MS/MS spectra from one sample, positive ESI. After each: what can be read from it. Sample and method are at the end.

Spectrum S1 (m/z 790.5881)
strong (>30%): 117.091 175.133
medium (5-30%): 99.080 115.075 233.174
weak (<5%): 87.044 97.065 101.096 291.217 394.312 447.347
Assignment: [M+NH4]+ of C39H80O14, probably CC(O)COC(C)COC(C)COC(C)COC(C)COC(C)COC(C)COC(C)COC(C)COC(C)COC(C)COC(C)COC(C)CO. RT = 606 s.
Peak formulas, by exact mass: 233.174 C12H25O4+ | 175.133 C9H19O3+ | 117.091 C6H13O2+ | 115.075 C6H11O2+ | 99.080 C6H11O+
Possible structures for C39H80O14 [M+NH4]+ (probability): CC(O)COC(C)COC(C)COC(C)COC(C)COC(C)COC(C)COC(C)COC(C)COC(C)COC(C)COC(C)COC(C)CO 0.76 | other 0.24

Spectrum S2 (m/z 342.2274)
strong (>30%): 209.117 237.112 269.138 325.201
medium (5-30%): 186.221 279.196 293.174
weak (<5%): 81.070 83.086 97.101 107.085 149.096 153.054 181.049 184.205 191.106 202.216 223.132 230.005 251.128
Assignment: Likely formula C18H28O5 ([M+NH4]+, ion C18H32NO5+). RT = 608 s.
Peak formulas, by exact mass: 325.201 C18H29O5+ (NH3 lost) | 293.174 C17H25O4+ (CH7NO lost) | 279.196 C17H27O3+ (CH5NO2 lost) | 269.138 C14H21O5+ (C4H11N lost) | 209.117 C12H17O3+ | 202.216 C12H28NO+ | 186.221 C12H28N+ | 153.054 C8H9O3+ | 83.086 C6H11+

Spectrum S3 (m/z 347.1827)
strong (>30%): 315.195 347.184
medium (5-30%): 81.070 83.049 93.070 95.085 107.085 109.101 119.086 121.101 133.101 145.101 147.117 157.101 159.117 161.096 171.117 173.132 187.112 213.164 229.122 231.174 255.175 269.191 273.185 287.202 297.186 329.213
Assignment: Ion formula probably C18H28NaO5+. RT = 608 s.
Peak formulas, by exact mass: 347.184 C18H28NaO5+ (precursor) | 273.185 C18H25O2+ (H3NaO3 lost) | 255.175 C18H23O+ (H5NaO4 lost) | 231.174 C16H23O+ | 229.122 C15H17O2+ | 213.164 C16H21+ | 187.112 C13H15O+ | 173.132 C13H17+ | 171.117 C13H15+ | 161.096 C11H13O+ | 159.117 C12H15+ | 157.101 C12H13+ | 147.117 C11H15+ | 145.101 C11H13+ | 133.101 C10H13+ | 121.101 C9H13+ | 119.086 C9H11+ | 109.101 C8H13+ | 107.085 C8H11+ | 95.085 C7H11+ | 93.070 C7H9+ | 83.049 C5H7O+ | 81.070 C6H9+

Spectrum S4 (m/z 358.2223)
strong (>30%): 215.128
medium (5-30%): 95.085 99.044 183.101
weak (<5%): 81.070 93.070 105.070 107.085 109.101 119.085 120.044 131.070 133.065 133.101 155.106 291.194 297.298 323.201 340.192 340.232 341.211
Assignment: Likely formula C18H28O6 ([M+NH4]+, ion C18H32NO6+). A better scan would help confirm this. RT = 609 s.
Peak formulas, by exact mass: 215.128 C11H19O4+ | 183.101 C10H15O3+ | 133.065 C9H9O+ | 105.070 C8H9+ | 99.044 C5H7O2+ | 95.085 C7H11+ | 81.070 C6H9+

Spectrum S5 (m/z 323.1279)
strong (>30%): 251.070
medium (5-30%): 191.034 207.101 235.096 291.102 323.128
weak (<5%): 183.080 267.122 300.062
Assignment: Tentatively Pyranocoumarin, COC1(C)CC(c2ccccc2)c2c(c3ccccc3oc2=O)O1 (C20H18O4, [M+H]+). RT = 616 s.
Peak formulas, by exact mass: 323.128 C20H19O4+ (precursor) | 291.102 C19H15O3+ (CH4O lost) | 251.070 C16H11O3+ (C4H8O lost) | 235.096 C13H15O4+ (C7H4 lost) | 207.101 C12H15O3+ | 191.034 C10H7O4+
Possible structures for C20H18O4 [M+H]+ (probability): Pyranocoumarin, COC1(C)CC(c2ccccc2)c2c(c3ccccc3oc2=O)O1 0.67 | other 0.33

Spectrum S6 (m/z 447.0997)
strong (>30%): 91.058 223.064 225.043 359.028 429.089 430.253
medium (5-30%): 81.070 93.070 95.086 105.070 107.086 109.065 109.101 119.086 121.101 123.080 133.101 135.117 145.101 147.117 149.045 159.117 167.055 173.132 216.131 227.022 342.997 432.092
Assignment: Reads as siloxane background ion. RT = 617 s

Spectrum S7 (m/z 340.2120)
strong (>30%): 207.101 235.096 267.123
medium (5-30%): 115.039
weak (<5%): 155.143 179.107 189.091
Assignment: Ion formula probably C18H30NO5+. RT = 617 s.
Peak formulas, by exact mass: 267.123 C14H19O5+ (C4H11N lost) | 207.101 C12H15O3+ | 155.143 C10H19O+ | 115.039 C5H7O3+

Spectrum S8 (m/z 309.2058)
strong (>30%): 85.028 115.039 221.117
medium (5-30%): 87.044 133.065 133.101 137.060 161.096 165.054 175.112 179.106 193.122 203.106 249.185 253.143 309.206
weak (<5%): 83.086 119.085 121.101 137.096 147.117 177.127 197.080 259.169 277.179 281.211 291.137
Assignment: Likely formula C18H28O4 ([M+H]+, ion C18H29O4+). RT = 618 s.
Peak formulas, by exact mass: 309.206 C18H29O4+ (precursor) | 277.179 C17H25O3+ (CH4O lost) | 253.143 C14H21O4+ (C4H8 lost) | 249.185 C16H25O2+ (C2H4O2 lost) | 221.117 C13H17O3+ (C5H12O lost) | 193.122 C12H17O2+ | 179.106 C11H15O2+ | 175.112 C12H15O+ | 165.054 C9H9O3+ | 161.096 C11H13O+ | 147.117 C11H15+ | 137.060 C8H9O2+ | 133.101 C10H13+ | 133.065 C9H9O+ | 115.039 C5H7O3+ | 87.044 C4H7O2+ | 85.028 C4H5O2+

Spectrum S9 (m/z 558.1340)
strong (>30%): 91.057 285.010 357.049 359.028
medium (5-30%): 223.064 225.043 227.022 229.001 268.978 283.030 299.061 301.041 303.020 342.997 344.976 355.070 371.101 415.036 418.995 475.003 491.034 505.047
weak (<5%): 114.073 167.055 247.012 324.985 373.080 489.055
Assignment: Reads as siloxane background ion. RT = 620 s

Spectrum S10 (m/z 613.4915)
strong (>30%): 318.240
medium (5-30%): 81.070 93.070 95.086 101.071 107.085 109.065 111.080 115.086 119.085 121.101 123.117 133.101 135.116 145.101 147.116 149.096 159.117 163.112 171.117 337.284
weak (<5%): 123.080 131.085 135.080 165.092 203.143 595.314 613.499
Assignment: A weak lead: FA 18:2;O amide, C18H33NO2, [2M+Na]+. Another ion of the same compound would help confirm this. RT = 620 s.
Peak formulas, by exact mass: 337.284 C20H37N2O2+ | 318.240 C18H33NNaO2+ | 203.143 C14H19O+ | 171.117 C13H15+ | 165.092 C10H13O2+ | 163.112 C11H15O+ | 159.117 C12H15+ | 149.096 C10H13O+ | 147.116 C11H15+ | 145.101 C11H13+ | 135.116 C10H15+ | 135.080 C9H11O+ | 133.101 C10H13+ | 131.085 C10H11+ | 123.117 C9H15+ | 123.080 C8H11O+ | 121.101 C9H13+ | 119.085 C9H11+ | 115.086 C5H11N2O+ | 111.080 C7H11O+ | 109.065 C7H9O+ | 107.085 C8H11+ | 101.071 C4H9N2O+ | 95.086 C7H11+ | 93.070 C7H9+ | 81.070 C6H9+

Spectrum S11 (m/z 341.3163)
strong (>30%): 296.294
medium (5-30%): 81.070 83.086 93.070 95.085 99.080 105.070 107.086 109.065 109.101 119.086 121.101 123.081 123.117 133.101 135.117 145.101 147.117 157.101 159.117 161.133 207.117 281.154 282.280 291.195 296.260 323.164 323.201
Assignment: Ion formula probably C20H41N2O2+. Another ion of the same compound would help confirm this. RT = 621 s.
Peak formulas, by exact mass: 296.294 C19H38NO+ (CH3NO lost) | 161.133 C12H17+ | 159.117 C12H15+ | 157.101 C12H13+ | 147.117 C11H15+ | 145.101 C11H13+ | 135.117 C10H15+ | 133.101 C10H13+ | 123.117 C9H15+ | 123.081 C8H11O+ | 121.101 C9H13+ | 119.086 C9H11+ | 109.101 C8H13+ | 109.065 C7H9O+ | 107.086 C8H11+ | 105.070 C8H9+ | 99.080 C6H11O+ | 95.085 C7H11+ | 93.070 C7H9+ | 83.086 C6H11+ | 81.070 C6H9+

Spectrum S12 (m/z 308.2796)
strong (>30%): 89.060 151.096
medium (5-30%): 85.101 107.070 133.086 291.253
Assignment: Tentatively 2-[2-(2-decoxyethoxy)ethoxy]ethanol, CCCCCCCCCCOCCOCCOCCO or a related isomer (C16H34O4, [M+NH4]+). Class: Organooxygen compounds. RT = 622 s.
Peak formulas, by exact mass: 291.253 C16H35O4+ (NH3 lost) | 151.096 C6H15O4+ | 107.070 C4H11O3+ | 85.101 C6H13+
Possible structures for C16H34O4 [M+NH4]+ (probability): 2-[2-(2-decoxyethoxy)ethoxy]ethanol, CCCCCCCCCCOCCOCCOCCO 0.56 | 2-[2-[2-(8-methylnonoxy)ethoxy]ethoxy]ethanol, CC(C)CCCCCCCOCCOCCOCCO 0.11 | other 0.33

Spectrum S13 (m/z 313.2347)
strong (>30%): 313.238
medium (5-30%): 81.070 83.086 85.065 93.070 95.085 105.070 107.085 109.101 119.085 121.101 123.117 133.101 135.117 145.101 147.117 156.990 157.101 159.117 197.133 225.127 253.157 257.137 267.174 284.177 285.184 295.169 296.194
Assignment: Fragments with one fitting formula: 109.101 C8H13+, 107.085 C8H11+, 105.070 C8H9+, 95.085 C7H11+, 93.070 C7H9+, 85.065 C5H9O+, 83.086 C6H11+, 81.070 C6H9+. No formula scored well. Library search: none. RT = 624 s

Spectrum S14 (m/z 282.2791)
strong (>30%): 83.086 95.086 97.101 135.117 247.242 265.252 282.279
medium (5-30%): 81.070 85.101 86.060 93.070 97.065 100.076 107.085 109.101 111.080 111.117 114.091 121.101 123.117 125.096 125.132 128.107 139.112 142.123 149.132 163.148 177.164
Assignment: A weak lead: FA 18:1 amide, C18H35NO, [M+H]+. RT = 625 s.
Peak formulas, by exact mass: 282.279 C18H36NO+ (precursor) | 265.252 C18H33O+ (NH3 lost) | 247.242 C18H31+ (H2O + NH3 lost) | 149.132 C11H17+ | 142.123 C8H16NO+ | 139.112 C9H15O+ | 135.117 C10H15+ | 128.107 C7H14NO+ | 125.132 C9H17+ | 125.096 C8H13O+ | 123.117 C9H15+ | 121.101 C9H13+ | 114.091 C6H12NO+ | 111.117 C8H15+ | 111.080 C7H11O+ | 109.101 C8H13+ | 107.085 C8H11+ | 100.076 C5H10NO+ | 97.101 C7H13+ | 97.065 C6H9O+ | 95.086 C7H11+ | 93.070 C7H9+ | 86.060 C4H8NO+ | 85.101 C6H13+ | 83.086 C6H11+ | 81.070 C6H9+

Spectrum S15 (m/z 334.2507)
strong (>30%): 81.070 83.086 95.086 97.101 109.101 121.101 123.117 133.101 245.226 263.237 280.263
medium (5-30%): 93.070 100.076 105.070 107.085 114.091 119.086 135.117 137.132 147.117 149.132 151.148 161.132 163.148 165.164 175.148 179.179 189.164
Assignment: Fragments with one fitting formula: 165.164 C12H21+, 163.148 C12H19+, 161.132 C12H17+, 151.148 C11H19+, 149.132 C11H17+, 147.117 C11H15+, 137.132 C10H17+, 135.117 C10H15+, 133.101 C10H13+, 123.117 C9H15+, 121.101 C9H13+, 119.086 C9H11+, 114.091 C6H12NO+, 109.101 C8H13+, 107.085 C8H11+, 105.070 C8H9+, 100.076 C5H10NO+, 97.101 C7H13+, 95.086 C7H11+, 93.070 C7H9+, 83.086 C6H11+, 81.070 C6H9+. No formula scored well. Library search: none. RT = 626 s

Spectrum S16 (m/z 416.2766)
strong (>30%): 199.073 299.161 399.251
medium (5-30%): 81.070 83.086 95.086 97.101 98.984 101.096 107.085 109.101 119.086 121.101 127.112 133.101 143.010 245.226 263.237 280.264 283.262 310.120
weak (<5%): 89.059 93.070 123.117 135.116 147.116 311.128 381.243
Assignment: Likely Tri(butoxyethyl)phosphate, CCCCOCCOP(=O)(OCCOCCCC)OCCOCCCC or a close isomer (C18H39O7P, [M+NH4]+). RT = 627 s.
Peak formulas, by exact mass: 399.251 C18H40O7P+ (NH3 lost) | 299.161 C12H28O6P+ | 199.073 C6H16O5P+ | 147.116 C11H15+ | 143.010 C2H8O5P+ | 135.116 C10H15+ | 133.101 C10H13+ | 127.112 C8H15O+ | 123.117 C9H15+ | 121.101 C9H13+ | 119.086 C9H11+ | 109.101 C8H13+ | 107.085 C8H11+ | 101.096 C6H13O+ | 98.984 H4O4P+ | 97.101 C7H13+ | 95.086 C7H11+ | 93.070 C7H9+ | 89.059 C4H9O2+ | 83.086 C6H11+ | 81.070 C6H9+
Possible structures for C18H39O7P [M+NH4]+ (probability): Tri(butoxyethyl)phosphate, CCCCOCCOP(=O)(OCCOCCCC)OCCOCCCC 0.41 | tris[2-(2-methylpropoxy)ethyl] phosphate, CC(C)COCCOP(=O)(OCCOCC(C)C)OCCOCC(C)C 0.05 | other 0.54

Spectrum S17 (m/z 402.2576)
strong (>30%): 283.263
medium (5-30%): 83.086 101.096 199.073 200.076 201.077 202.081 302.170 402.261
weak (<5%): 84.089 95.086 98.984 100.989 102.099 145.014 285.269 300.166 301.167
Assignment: Fragments with one fitting formula: 101.096 C6H13O+, 83.086 C6H11+. No formula scored well. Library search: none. RT = 627 s

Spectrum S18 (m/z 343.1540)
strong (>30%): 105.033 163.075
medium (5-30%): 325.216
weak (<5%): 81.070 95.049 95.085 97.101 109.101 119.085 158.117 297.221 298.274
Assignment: Tentatively Di(propylene glycol) dibenzoate, CC(COCC(C)OC(=O)c1ccccc1)OC(=O)c1ccccc1 (C20H22O5, [M+H]+). Class: Benzene and substituted derivatives. RT = 629 s.
Peak formulas, by exact mass: 163.075 C10H11O2+ | 105.033 C7H5O+
Possible structures for C20H22O5 [M+H]+ (probability): Di(propylene glycol) dibenzoate, CC(COCC(C)OC(=O)c1ccccc1)OC(=O)c1ccccc1 0.59 | 2-(2-benzoyloxypropoxy)propyl benzoate, CC(COC(=O)c1ccccc1)OCC(C)OC(=O)c1ccccc1 0.11 | 3-(3-benzoyloxypropoxy)propyl benzoate, O=C(OCCCOCCCOC(=O)c1ccccc1)c1ccccc1 0.10 | 2-(1-benzoyloxypropan-2-yloxy)propyl benzoate, CC(COC(=O)c1ccccc1)OC(C)COC(=O)c1ccccc1 0.09 | other 0.11

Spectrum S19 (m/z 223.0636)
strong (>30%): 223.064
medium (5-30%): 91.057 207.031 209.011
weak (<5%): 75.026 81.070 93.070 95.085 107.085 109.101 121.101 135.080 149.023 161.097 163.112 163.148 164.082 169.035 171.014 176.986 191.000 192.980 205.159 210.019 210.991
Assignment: Probably not a sample metabolite as such: chromium adduct ion, CrC7H18NO2Na+. RT = 630 s

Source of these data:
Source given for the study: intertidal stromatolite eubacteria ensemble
MS platform: Q Exactive
Preparation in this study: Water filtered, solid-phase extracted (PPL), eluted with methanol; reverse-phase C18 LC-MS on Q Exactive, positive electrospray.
Sample: setting: stromatolite barrage pool; site: S1; material: pool water (dissolved organic matter); method: C18 reverse phase, positive ESI, Q Exactive
Title: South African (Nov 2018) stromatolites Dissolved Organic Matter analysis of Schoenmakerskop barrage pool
